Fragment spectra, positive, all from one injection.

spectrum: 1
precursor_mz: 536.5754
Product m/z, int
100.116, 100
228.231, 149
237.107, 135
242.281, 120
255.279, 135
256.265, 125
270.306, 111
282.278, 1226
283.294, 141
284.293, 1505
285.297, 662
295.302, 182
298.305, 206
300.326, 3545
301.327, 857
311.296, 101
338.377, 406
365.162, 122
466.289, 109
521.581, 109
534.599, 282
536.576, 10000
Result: C36H74NO+; most likely C36H73NO as [M+H]+. No structure assigned. Confidence 0.71. Retention 713 s.
Chance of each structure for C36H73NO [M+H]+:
  N-octadecyloctadecanamide, CCCCCCCCCCCCCCCCCCNC(=O)CCCCCCCCCCCCCCCCC 21%
  16-methyl-N-(16-methylheptadecyl)heptadecanamide, CC(C)CCCCCCCCCCCCCCCNC(=O)CCCCCCCCCCCCCCC(C)C 4%
  something else 75%

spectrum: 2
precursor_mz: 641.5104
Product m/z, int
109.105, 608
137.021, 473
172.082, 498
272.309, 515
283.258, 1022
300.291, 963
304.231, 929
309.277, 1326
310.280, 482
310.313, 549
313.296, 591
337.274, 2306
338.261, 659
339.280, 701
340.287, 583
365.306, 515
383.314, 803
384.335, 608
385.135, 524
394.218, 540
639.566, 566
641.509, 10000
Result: Ion formula probably C39H70NaO5+. Retention 638 s.

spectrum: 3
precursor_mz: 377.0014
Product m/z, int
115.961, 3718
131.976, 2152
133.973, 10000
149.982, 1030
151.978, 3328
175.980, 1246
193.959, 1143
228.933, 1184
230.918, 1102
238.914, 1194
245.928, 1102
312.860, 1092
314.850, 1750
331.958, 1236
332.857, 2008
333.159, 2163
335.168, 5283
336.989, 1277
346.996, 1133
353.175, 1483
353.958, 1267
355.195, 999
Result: Reads as inorganic or metal-containing ion. Confidence 0.65. Retention 751 s.

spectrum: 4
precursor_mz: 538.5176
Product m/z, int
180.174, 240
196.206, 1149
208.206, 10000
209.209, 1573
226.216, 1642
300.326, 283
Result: A weak lead: Cer 34:1;O2, C34H67NO3, [M+H]+. Confidence 0.69. Retention 594 s.

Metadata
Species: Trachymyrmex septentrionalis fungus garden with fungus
Instrument: maXis
Sample metadata: strain: JKS1884; material: fungus garden; method: C18 reverse phase, ESI positive, maXis Q-TOF; extract: dichloromethane-methanol 2:1
Project: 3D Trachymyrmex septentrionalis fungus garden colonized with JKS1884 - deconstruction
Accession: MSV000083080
